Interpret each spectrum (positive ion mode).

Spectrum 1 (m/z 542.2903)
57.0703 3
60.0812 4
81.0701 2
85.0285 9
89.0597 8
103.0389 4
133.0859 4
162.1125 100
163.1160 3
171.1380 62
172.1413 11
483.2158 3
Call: Small ions: 171.1380 C10H19O2+, 162.1125 C7H16NO3+, 89.0597 C4H9O2+, 85.0285 C4H5O2+. Formula candidates: C34H40NO5+, score 0.40. Retention time: 5.2 min.

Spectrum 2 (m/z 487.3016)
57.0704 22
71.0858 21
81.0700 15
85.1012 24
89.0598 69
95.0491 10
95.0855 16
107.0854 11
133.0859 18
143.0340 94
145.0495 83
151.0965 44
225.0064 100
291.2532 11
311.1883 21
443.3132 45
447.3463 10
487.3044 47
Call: Ion C27H44NaO6+, likely [M+Na]+ of C27H44O6; structure open. A better scan would help confirm this. Retention time: 5.3 min.
Peaks:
57.0704 C4H9+
71.0858 C5H11+
81.0700 C6H9+
85.1012 C6H13+
95.0491 C6H7O+
95.0855 C7H11+
107.0854 C8H11+
143.0340 C6H7O4+
145.0495 C6H9O4+
151.0965 C6H15O4+
291.2532 C16H35O4+
443.3132 C26H44NaO4+ (loss of CO2)
487.3044 precursor

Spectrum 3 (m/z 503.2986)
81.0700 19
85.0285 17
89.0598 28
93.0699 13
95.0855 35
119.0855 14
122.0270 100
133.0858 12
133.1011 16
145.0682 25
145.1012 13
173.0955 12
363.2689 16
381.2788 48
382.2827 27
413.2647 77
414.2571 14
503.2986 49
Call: Ion C27H44NaO7+, likely [M+Na]+ of C27H44O7; structure open. A better scan would help confirm this. Retention time: 5.3 min.
Candidates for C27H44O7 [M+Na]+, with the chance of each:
0.18 CCOC(=O)OC1CCC2(C)C(C1)CC(O)C1C2CC(O)C2(C)C(C(C)CCC(=O)O)CCC12
0.82 not listed
Peaks:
81.0700 C6H9+
85.0285 C4H5O2+
93.0699 C7H9+
95.0855 C7H11+
119.0855 C9H11+
145.1012 C11H13+
173.0955 C12H13O+
363.2689 C26H35O+
381.2788 C26H37O2+
382.2827 C24H39NaO2+•
413.2647 C24H38NaO4+ (loss of C3H6O3)
503.2986 precursor

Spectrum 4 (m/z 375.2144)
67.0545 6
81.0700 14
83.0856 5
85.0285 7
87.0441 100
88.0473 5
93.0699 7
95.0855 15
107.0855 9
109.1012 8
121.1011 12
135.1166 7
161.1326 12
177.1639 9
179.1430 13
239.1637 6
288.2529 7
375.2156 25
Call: Ion formula probably C20H32NaO5+. Retention time: 5.3 min.
Peaks:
67.0545 C5H7+
81.0700 C6H9+
83.0856 C6H11+
85.0285 C4H5O2+
87.0441 C4H7O2+
93.0699 C7H9+
95.0855 C7H11+
107.0855 C8H11+
109.1012 C8H13+
121.1011 C9H13+
135.1166 C10H15+
161.1326 C12H17+
177.1639 C13H21+
179.1430 C12H19O+
239.1637 C14H23O3+
375.2156 precursor

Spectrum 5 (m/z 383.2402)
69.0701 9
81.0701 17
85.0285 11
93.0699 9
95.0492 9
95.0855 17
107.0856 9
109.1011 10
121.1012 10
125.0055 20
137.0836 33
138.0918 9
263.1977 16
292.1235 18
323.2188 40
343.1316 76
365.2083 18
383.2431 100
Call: Neutral losses: C2H4O2 to 323.2188. Small ions: 138.0918 C8H12NO+, 121.1012 C9H13+, 109.1011 C8H13+, 107.0856 C8H11+, 95.0855 C7H11+, 95.0492 C6H7O+, 93.0699 C7H9+, 85.0285 C4H5O2+, 81.0701 C6H9+, 69.0701 C5H9+. Retention time: 5.4 min.

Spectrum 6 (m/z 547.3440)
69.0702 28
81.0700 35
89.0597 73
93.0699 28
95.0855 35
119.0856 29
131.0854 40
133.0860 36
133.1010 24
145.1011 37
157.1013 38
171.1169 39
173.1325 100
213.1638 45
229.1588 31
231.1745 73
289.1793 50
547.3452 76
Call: Small ions: 173.1325 C13H17+, 171.1169 C13H15+, 157.1013 C12H13+, 145.1011 C11H13+, 131.0854 C10H11+, 119.0856 C9H11+, 95.0855 C7H11+, 93.0699 C7H9+, 89.0597 C4H9O2+, 81.0700 C6H9+, 69.0702 C5H9+. Possible markers: 89.0597 (polyethylene glycol unit). Retention time: 5.4 min.

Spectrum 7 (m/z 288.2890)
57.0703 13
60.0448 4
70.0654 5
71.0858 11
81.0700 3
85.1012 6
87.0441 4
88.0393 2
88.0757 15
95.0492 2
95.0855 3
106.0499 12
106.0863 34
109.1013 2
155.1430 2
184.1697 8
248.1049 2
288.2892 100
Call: Ion formula probably C17H38NO2+. Retention time: 5.4 min.
Peaks:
57.0703 C4H9+
71.0858 C5H11+
81.0700 C6H9+
85.1012 C6H13+
87.0441 C4H7O2+
95.0855 C7H11+
109.1013 C8H13+
155.1430 C10H19O+
288.2892 precursor

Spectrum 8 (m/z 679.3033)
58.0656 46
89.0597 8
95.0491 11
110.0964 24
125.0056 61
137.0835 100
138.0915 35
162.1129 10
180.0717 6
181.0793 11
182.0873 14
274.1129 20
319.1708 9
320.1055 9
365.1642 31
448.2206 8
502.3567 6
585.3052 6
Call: Small ions: 162.1129 C7H16NO3+, 138.0915 C8H12NO+, 110.0964 C7H12N+, 95.0491 C6H7O+, 89.0597 C4H9O2+, 58.0656 C3H8N+. Retention time: 5.6 min.

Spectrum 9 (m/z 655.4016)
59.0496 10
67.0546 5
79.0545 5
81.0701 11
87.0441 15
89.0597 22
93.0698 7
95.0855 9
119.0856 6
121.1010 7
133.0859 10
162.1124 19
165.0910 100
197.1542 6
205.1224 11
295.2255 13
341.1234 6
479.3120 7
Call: Ion formula probably C35H59O11+. Retention time: 5.6 min.
Candidates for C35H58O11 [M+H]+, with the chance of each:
0.12 Cc1c(C)c2c(c(C)c1OC1OC(C(=O)O)C(O)C(O)C1O)CCC(C)(CCCC(C)CCCC(C)(O)CCC(O)C(C)(C)O)O2 (in silico)
0.04 Cc1c(C)c2c(c(C)c1O)CCC(C)(CCCC(C)CCCC(C)(O)CCC(O)C(C)(C)OC1OC(C(=O)O)C(O)C(O)C1O)O2 (in silico)
0.84 not listed
Peaks:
59.0496 C3H7O+
67.0546 C5H7+
79.0545 C6H7+
81.0701 C6H9+
87.0441 C4H7O2+
89.0597 C4H9O2+
93.0698 C7H9+
95.0855 C7H11+
119.0856 C9H11+
121.1010 C9H13+
165.0910 C10H13O2+
197.1542 C12H21O2+
205.1224 C13H17O2+
295.2255 C18H31O3+
341.1234 C16H21O8+

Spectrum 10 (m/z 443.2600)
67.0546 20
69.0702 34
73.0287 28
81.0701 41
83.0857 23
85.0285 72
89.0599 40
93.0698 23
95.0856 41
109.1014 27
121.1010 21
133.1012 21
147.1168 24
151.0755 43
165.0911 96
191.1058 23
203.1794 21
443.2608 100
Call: Small ions: 147.1168 C11H15+, 121.1010 C9H13+, 109.1014 C8H13+, 95.0856 C7H11+, 93.0698 C7H9+, 89.0599 C4H9O2+, 85.0285 C4H5O2+, 83.0857 C6H11+, 81.0701 C6H9+, 73.0287 C3H5O2+, 69.0702 C5H9+, 67.0546 C5H7+. Possible markers: 89.0599 (polyethylene glycol unit). Retention time: 5.7 min.

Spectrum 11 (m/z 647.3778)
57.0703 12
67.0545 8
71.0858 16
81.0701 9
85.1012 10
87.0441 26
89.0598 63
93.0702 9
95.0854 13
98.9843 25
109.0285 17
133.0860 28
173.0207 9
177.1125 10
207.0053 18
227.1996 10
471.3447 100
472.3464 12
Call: Ion C34H56NaO10+, likely [M+Na]+ of C34H56O10; structure open. Retention time: 5.9 min.
Peaks:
57.0703 C4H9+
67.0545 C5H7+
71.0858 C5H11+
81.0701 C6H9+
85.1012 C6H13+
87.0441 C4H7O2+
93.0702 C7H9+
95.0854 C7H11+
109.0285 C6H5O2+
173.0207 C8H6NaO3+
227.1996 C14H27O2+
471.3447 C28H48NaO4+

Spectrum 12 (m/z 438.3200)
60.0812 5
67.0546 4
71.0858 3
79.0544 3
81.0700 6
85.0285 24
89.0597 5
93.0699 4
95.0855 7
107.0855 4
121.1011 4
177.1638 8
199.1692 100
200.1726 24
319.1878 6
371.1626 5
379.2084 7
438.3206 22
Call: Ion C25H44NO5+, likely [M+NH4]+ of C25H40O5; structure open. A better scan would help confirm this. Retention time: 5.9 min.
Peaks:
81.0700 C6H9+
85.0285 C4H5O2+
95.0855 C7H11+
177.1638 C13H21+
199.1692 C12H23O2+
438.3206 precursor

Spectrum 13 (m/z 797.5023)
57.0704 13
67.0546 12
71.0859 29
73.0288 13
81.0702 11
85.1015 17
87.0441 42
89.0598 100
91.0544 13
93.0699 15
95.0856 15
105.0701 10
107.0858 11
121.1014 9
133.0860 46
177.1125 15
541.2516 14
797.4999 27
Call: Small ions: 121.1014 C9H13+, 107.0858 C8H11+, 105.0701 C8H9+, 95.0856 C7H11+, 93.0699 C7H9+, 91.0544 C7H7+, 89.0598 C4H9O2+, 87.0441 C4H7O2+, 85.1015 C6H13+, 81.0702 C6H9+, 73.0288 C3H5O2+, 71.0859 C5H11+, 67.0546 C5H7+, 57.0704 C4H9+. Possible markers: 89.0598 (polyethylene glycol unit). Retention time: 7.2 min.

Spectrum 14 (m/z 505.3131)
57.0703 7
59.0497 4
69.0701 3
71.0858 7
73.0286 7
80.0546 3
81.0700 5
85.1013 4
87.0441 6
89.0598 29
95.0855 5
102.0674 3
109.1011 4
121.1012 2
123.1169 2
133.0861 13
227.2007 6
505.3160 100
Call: Ion formula probably C27H46NaO7+. This ion alone may not settle the call. Retention time: 7.4 min.
Peaks:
57.0703 C4H9+
59.0497 C3H7O+
69.0701 C5H9+
71.0858 C5H11+
73.0286 C3H5O2+
81.0700 C6H9+
85.1013 C6H13+
87.0441 C4H7O2+
95.0855 C7H11+
109.1011 C8H13+
121.1012 C9H13+
123.1169 C9H15+
227.2007 C14H27O2+
505.3160 precursor

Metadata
Source: Homo sapiens
Acquired on: Q Exactive
Study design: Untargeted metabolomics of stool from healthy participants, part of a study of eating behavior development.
Extract: ethanol-water (9:1)
Clinical group: healthy
Method: C18 RP-UHPLC, Q Exactive, positive mode
Material: stool
Project: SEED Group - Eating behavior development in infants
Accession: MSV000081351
